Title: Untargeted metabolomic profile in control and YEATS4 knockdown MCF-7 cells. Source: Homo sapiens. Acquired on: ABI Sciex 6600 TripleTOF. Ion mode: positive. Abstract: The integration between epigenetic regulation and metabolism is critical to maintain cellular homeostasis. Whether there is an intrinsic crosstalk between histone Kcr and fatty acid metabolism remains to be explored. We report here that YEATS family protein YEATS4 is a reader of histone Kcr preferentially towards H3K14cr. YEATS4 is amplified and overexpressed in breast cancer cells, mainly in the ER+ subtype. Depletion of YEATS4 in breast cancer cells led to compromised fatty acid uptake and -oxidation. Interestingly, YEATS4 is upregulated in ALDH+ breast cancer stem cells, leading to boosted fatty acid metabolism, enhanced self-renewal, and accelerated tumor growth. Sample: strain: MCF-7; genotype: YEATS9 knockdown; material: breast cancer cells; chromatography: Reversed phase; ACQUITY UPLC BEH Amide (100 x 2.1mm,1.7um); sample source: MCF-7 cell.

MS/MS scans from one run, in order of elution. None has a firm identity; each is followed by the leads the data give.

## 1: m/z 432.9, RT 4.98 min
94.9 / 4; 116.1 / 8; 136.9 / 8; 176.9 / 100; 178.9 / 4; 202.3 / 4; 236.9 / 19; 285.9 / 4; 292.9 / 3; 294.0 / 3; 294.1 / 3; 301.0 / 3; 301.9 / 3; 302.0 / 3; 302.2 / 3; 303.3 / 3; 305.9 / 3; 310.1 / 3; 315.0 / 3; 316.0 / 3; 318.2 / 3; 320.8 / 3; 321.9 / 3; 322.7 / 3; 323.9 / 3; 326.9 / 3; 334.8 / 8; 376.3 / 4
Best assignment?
Reads as inorganic or metal-containing ion. This scan alone may not settle the call.

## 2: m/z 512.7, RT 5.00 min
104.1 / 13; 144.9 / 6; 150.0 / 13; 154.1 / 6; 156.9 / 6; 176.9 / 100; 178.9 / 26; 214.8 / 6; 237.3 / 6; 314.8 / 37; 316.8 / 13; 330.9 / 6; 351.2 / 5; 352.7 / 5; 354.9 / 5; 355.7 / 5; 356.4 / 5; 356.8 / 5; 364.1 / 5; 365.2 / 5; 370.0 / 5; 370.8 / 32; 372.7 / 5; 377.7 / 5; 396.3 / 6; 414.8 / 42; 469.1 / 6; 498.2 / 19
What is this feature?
Reads as inorganic or metal-containing ion. This scan alone may not settle the call.

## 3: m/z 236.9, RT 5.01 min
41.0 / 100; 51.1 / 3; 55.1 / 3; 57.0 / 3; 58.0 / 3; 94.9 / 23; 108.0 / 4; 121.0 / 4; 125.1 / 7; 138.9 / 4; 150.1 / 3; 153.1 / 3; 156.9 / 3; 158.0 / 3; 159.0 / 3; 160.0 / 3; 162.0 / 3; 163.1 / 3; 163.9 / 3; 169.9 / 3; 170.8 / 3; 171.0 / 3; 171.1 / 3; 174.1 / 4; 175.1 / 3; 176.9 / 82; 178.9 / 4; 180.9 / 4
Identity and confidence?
Reads as inorganic or metal-containing ion. This scan alone may not settle the call.

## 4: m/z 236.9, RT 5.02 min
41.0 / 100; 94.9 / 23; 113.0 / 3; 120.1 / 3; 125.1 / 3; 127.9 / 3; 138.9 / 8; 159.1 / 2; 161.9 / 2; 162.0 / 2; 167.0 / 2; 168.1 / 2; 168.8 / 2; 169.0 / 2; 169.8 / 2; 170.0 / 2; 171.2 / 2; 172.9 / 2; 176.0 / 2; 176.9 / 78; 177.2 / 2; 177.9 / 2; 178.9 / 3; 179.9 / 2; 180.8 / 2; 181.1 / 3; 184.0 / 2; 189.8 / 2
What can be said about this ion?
Reads as inorganic or metal-containing ion.

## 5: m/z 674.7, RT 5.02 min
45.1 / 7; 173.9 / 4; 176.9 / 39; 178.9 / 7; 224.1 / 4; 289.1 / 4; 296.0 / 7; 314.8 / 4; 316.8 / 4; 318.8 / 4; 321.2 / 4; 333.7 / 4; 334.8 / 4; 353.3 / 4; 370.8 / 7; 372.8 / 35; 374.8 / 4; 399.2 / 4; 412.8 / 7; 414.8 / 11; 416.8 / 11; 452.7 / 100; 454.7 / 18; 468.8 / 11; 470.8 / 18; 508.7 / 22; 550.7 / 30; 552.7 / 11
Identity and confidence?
Reads as inorganic or metal-containing ion. This scan alone may not settle the call.

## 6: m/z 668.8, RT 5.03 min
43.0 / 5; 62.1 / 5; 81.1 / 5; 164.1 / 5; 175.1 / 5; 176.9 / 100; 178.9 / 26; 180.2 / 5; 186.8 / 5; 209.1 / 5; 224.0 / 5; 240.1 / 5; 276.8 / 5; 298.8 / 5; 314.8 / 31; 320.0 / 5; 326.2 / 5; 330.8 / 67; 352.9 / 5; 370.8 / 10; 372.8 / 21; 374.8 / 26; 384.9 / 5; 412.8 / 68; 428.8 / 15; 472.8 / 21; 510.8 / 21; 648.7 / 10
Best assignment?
Reads as inorganic or metal-containing ion. This scan alone may not settle the call.

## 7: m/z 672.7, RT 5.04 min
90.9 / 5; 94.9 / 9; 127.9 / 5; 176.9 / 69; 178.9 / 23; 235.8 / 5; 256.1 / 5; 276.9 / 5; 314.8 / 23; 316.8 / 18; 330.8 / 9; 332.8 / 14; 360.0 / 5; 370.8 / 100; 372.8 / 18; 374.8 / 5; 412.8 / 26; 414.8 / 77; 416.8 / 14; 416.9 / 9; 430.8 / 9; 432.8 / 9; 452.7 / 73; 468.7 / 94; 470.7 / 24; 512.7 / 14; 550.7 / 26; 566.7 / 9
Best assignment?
Reads as inorganic or metal-containing ion.

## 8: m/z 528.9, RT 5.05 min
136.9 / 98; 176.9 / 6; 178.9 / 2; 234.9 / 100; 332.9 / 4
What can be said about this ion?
Reads as inorganic or metal-containing ion.

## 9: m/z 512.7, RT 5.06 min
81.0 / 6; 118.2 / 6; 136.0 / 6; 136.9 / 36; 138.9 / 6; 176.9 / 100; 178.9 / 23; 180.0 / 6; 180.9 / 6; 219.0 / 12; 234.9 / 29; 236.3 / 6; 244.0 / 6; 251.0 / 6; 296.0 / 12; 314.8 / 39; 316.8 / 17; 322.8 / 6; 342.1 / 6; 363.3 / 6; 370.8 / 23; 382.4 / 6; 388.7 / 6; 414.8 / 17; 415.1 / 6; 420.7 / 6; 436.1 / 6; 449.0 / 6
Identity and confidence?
Reads as inorganic or metal-containing ion. This scan alone may not settle the call.

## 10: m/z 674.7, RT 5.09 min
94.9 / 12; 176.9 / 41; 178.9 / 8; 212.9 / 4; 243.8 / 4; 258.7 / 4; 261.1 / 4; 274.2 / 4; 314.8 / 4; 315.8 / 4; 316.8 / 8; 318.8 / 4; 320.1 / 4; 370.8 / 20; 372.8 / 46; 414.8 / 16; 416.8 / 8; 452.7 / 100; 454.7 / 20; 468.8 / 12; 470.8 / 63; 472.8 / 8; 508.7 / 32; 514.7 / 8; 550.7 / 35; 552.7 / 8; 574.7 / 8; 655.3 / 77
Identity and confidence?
Reads as inorganic or metal-containing ion. This scan alone may not settle the call.

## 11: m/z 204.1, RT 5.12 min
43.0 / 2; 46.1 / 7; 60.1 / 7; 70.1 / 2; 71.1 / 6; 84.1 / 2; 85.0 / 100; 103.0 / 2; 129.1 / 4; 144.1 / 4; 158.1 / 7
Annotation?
Tentative composition C8H18N3O3+. This spectrum alone may not be enough to confirm it.

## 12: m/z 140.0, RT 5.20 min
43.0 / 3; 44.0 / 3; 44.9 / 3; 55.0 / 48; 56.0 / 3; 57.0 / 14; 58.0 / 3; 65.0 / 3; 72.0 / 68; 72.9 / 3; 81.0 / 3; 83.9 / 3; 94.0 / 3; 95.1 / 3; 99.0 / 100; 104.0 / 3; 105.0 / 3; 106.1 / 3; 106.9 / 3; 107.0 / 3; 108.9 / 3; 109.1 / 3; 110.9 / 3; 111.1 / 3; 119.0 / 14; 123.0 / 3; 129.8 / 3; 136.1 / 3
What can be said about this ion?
Reads as inorganic or metal-containing ion.

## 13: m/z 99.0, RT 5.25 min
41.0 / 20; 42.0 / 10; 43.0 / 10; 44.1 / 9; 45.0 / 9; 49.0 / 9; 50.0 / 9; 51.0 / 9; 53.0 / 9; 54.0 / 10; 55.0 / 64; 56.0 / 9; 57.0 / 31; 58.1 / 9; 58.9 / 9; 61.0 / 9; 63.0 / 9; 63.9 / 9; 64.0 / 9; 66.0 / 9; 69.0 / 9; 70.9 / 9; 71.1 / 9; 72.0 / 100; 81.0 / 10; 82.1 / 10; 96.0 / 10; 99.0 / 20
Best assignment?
Reads as inorganic or metal-containing ion. This scan alone may not settle the call.

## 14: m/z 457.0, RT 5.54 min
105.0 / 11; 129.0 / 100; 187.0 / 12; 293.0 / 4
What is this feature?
Reads as inorganic or metal-containing ion.

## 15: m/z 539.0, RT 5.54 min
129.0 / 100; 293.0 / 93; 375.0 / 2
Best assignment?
Reads as inorganic or metal-containing ion.

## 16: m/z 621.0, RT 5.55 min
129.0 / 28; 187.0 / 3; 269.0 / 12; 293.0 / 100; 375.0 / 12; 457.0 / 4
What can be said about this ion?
Reads as inorganic or metal-containing ion.

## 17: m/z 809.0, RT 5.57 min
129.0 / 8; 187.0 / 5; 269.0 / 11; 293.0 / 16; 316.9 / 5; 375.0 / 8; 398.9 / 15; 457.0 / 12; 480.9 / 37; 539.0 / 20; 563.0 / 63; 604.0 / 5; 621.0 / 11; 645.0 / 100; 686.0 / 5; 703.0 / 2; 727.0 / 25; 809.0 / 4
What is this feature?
Probably not a sample metabolite as such: salt cluster ion, C16H26O22SNa9+.

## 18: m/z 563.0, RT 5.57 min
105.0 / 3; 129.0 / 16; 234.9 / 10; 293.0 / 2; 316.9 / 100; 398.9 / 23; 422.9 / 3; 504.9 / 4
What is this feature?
Reads as inorganic or metal-containing ion.

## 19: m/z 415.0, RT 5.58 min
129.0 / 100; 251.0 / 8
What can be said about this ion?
Reads as inorganic or metal-containing ion. This scan alone may not settle the call.
